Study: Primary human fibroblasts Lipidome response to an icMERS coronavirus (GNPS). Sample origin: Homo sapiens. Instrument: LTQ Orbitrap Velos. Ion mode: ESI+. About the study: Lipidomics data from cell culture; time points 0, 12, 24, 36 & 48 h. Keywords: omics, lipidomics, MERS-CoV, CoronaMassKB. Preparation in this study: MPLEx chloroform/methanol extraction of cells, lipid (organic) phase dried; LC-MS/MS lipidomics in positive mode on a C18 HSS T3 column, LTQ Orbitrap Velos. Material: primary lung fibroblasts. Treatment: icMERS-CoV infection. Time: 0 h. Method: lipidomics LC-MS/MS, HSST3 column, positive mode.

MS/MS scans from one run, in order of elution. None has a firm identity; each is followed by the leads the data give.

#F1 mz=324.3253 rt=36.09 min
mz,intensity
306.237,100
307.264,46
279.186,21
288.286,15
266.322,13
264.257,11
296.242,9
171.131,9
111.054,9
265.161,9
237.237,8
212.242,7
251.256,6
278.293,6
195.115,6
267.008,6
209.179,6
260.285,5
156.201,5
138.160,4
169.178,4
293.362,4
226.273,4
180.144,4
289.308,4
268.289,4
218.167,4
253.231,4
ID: Ion formula probably C21H42NO+. This scan alone may not settle the call.

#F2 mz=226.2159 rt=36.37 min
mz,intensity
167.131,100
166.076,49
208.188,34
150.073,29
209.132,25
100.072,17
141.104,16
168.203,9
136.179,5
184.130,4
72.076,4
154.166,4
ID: Ion formula probably C14H28NO+. Much of the strong signal is not assigned to this ion.

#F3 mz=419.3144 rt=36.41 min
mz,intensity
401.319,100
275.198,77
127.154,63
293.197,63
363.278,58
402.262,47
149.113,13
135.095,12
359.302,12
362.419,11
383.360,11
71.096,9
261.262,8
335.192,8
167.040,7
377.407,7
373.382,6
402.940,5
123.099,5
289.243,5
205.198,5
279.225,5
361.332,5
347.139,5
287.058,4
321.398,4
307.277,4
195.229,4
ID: The ion is C26H43O4+. This scan alone may not settle the call. Much of the strong signal is not assigned to this ion.

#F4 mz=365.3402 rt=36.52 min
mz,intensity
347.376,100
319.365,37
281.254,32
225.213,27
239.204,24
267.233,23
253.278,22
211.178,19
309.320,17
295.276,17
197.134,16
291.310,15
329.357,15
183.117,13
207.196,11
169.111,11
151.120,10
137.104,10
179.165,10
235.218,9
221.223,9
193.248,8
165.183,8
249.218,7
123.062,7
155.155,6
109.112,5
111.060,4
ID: The ion is C24H45O2+. This scan alone may not settle the call. Much of the strong signal is not assigned to this ion.

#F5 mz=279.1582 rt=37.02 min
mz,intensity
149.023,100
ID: Tentatively Dibutyl phthalate, CCCCOC(=O)c1ccccc1C(=O)OCCCC or a related isomer (C16H22O4, [M+H]+). Class: Benzene and substituted derivatives. Estimated probability 0.52.
Possible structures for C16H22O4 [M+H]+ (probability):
  52% Dibutyl phthalate, CCCCOC(=O)c1ccccc1C(=O)OCCCC
  7% Diisobutyl phthalate, CC(C)COC(=O)c1ccccc1C(=O)OCC(C)C
  5% MEHP, CCCCC(CC)COC(=O)c1ccccc1C(=O)O
  36% other
Annotated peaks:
  149.023 = C8H5O3+

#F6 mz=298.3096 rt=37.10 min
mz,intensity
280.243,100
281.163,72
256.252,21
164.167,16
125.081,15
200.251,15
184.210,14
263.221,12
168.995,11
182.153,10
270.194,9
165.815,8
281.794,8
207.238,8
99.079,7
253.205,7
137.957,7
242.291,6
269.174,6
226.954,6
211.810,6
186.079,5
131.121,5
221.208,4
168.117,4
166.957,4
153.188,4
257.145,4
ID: Ion formula probably C19H40NO+. Much of the strong signal is not assigned to this ion.

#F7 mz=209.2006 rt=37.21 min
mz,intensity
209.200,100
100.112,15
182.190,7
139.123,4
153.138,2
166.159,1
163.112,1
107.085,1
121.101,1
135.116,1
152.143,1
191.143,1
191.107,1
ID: Likely formula C13H24N2 ([M+H]+, ion C13H25N2+). Estimated probability 0.82.
Annotated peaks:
  209.200 = precursor
  182.190 = C12H24N+ (loss of HCN)
  166.159 = C11H20N+ (loss of C2H5N)
  153.138 = C9H17N2+ (loss of C4H8)
  139.123 = C8H15N2+ (loss of C5H10)
  100.112 = C6H14N+

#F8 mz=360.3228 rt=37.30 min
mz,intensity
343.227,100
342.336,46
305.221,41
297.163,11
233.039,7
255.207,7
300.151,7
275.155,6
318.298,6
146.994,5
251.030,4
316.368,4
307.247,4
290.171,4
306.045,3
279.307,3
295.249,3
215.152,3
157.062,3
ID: Ion formula probably C22H43NNaO+. Another ion of the same compound would help confirm this.

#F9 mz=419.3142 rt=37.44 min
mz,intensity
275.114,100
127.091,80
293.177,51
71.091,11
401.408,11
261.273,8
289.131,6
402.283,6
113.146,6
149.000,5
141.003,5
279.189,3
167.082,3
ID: The ion is C26H43O4+. This scan alone may not settle the call. Much of the strong signal is not assigned to this ion.

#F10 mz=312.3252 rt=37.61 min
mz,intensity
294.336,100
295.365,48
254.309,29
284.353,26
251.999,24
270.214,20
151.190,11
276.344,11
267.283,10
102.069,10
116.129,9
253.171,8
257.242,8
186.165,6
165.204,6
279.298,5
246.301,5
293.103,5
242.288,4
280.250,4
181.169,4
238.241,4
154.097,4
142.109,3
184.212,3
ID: Ion formula probably C20H42NO+.

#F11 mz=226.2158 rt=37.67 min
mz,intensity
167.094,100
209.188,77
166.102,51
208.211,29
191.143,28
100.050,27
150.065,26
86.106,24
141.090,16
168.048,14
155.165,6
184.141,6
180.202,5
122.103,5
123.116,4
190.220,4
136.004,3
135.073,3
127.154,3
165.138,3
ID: Ion formula probably C14H28NO+. Much of the strong signal is not assigned to this ion.

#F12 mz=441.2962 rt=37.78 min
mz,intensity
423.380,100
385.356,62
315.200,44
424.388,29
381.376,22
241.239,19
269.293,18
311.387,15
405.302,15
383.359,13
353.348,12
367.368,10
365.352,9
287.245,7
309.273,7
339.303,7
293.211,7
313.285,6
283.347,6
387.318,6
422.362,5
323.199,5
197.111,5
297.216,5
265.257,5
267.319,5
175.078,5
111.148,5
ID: Ion formula probably C26H42NaO4+. Another ion of the same compound would help confirm this.

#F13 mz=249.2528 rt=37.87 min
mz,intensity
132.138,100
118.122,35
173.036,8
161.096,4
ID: Small ions: 132.138 C7H18NO+, 118.122 C6H16NO+.

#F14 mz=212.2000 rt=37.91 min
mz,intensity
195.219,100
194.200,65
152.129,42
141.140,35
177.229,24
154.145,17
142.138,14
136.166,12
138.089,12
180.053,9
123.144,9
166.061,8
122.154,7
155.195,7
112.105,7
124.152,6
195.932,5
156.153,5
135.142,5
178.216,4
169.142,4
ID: Ion formula probably C13H26NO+. Much of the strong signal is not assigned to this ion.

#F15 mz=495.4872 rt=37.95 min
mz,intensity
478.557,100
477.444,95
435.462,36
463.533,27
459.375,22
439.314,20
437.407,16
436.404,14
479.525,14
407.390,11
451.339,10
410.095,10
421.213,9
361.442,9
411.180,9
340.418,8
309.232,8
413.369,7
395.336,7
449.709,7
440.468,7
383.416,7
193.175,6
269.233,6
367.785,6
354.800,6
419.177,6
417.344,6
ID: Ion formula probably C31H63N2O2+. This scan alone may not settle the call. Much of the strong signal is not assigned to this ion.
